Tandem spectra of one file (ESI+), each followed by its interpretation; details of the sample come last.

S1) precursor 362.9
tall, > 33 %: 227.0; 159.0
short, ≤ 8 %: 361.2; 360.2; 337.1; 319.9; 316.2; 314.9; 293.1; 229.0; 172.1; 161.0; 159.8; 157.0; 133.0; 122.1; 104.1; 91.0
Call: Reads as inorganic or metal-containing ion. Observed at 697 s.

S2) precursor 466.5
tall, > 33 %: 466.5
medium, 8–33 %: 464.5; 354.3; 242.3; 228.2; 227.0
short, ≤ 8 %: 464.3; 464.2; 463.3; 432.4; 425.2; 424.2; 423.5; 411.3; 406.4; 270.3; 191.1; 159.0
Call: Best ion formula, uncertain: C32H68N+. May be an in-source fragment. Observed at 699 s.

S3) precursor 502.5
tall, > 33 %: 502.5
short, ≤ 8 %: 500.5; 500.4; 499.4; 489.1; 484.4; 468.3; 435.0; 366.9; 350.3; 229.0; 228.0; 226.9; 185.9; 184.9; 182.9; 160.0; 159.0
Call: Best ion formula, uncertain: C32H65NNaO+. This ion alone may not settle the call. Observed at 700 s.

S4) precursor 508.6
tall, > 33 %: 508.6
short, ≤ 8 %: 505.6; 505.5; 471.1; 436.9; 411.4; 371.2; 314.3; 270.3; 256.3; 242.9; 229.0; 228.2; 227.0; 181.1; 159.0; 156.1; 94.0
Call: Best ion formula, uncertain: C35H74N+. A better scan would help confirm this. Observed at 703 s.

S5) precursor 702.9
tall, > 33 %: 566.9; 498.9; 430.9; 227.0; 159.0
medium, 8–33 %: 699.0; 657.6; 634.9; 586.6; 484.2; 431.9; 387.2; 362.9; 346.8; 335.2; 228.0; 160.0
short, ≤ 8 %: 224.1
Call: Likely salt cluster ion: C10H6O16F6Na9+. Observed at 703 s.

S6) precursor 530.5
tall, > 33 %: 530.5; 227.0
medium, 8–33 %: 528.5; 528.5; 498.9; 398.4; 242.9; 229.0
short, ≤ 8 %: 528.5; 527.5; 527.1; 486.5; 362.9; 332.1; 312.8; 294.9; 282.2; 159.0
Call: Best ion formula, uncertain: C34H69NNaO+. This ion alone may not settle the call. Observed at 705 s.

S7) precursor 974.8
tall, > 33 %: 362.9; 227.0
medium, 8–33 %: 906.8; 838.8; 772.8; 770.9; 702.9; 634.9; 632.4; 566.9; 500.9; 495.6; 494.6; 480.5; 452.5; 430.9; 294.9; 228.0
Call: Best ion formula, uncertain: C63H108NO6+. Observed at 706 s.

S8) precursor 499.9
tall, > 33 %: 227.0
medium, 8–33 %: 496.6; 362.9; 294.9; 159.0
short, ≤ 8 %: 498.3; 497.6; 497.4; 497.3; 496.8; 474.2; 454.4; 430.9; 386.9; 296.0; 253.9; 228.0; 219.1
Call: Reads as inorganic or metal-containing ion. Observed at 716 s.

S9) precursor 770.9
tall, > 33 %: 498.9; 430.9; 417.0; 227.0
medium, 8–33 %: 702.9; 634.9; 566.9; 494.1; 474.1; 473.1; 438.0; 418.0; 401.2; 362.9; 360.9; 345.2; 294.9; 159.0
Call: Likely salt cluster ion: C11H7O18F6Na10+. A better scan would help confirm this. Observed at 719 s.

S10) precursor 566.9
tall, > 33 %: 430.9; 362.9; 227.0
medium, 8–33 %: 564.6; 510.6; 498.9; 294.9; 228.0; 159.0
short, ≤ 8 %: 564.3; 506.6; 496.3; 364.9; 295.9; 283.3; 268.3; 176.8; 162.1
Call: Reads as inorganic or metal-containing ion. Observed at 722 s.

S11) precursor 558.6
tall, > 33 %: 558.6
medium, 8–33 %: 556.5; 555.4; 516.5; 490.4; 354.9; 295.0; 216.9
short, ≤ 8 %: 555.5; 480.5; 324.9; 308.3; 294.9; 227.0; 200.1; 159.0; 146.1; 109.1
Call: Best ion formula, uncertain: C36H73NNaO+. This ion alone may not settle the call. Observed at 722 s.

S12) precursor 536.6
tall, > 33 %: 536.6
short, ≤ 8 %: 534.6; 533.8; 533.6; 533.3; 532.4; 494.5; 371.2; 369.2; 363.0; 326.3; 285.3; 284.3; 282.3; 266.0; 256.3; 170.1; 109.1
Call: Best ion formula, uncertain: C36H74NO+. A better scan would help confirm this. Observed at 725 s.

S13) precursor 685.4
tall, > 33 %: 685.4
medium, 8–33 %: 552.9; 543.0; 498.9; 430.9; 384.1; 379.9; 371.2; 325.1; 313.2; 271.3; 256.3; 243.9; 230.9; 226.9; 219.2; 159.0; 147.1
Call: The ion is C42H63NaO4P+. This ion alone may not settle the call. Observed at 725 s.

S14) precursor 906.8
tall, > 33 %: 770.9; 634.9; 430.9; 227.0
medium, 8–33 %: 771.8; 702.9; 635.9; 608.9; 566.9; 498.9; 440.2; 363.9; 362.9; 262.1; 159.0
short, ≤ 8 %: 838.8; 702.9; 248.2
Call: Likely salt cluster ion: C13H13O26Na14+. Observed at 726 s.

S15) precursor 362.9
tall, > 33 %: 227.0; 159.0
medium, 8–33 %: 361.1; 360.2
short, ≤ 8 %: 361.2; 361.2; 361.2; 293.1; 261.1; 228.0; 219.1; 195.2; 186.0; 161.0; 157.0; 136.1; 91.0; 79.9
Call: Reads as inorganic or metal-containing ion. Observed at 731 s.

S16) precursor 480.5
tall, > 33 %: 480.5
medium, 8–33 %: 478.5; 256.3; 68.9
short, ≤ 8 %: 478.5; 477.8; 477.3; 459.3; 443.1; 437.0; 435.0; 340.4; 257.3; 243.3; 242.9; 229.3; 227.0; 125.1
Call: Best ion formula, uncertain: C32H66NO+. A better scan would help confirm this. Observed at 734 s.

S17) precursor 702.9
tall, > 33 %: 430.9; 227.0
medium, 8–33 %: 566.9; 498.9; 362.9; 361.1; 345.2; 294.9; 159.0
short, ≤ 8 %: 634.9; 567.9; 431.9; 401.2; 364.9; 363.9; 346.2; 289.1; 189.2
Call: Likely salt cluster ion: C10H6O16F6Na9+. Observed at 735 s.

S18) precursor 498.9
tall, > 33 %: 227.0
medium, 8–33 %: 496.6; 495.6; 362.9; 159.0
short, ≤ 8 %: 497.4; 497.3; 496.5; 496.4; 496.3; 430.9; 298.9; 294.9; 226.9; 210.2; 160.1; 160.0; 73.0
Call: Reads as inorganic or metal-containing ion. Observed at 736 s.

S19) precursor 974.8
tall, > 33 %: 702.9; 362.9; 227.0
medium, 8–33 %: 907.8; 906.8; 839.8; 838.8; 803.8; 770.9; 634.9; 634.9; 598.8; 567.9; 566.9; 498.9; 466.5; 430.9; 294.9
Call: Best ion formula, uncertain: C63H108NO6+. Observed at 739 s.

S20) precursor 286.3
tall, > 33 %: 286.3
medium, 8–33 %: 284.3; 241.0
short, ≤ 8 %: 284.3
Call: Best ion formula, uncertain: C18H40NO+. Observed at 744 s.

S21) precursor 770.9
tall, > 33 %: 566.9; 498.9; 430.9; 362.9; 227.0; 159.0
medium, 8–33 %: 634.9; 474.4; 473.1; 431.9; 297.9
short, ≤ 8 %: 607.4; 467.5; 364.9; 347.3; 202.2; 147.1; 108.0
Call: Likely salt cluster ion: C11H7O18F6Na10+. Observed at 751 s.

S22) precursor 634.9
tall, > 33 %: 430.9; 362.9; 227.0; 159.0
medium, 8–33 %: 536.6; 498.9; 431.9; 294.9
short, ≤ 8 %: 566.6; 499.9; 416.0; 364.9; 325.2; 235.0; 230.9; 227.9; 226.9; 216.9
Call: Reads as inorganic or metal-containing ion. Observed at 751 s.

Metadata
Organism: Cyanobacteria
Instrument: maXis
Preparation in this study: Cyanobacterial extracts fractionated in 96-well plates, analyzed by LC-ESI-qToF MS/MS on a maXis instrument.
Sample: method: LC-ESI-qToF MS/MS, maXis
Project: Cyanobacteria
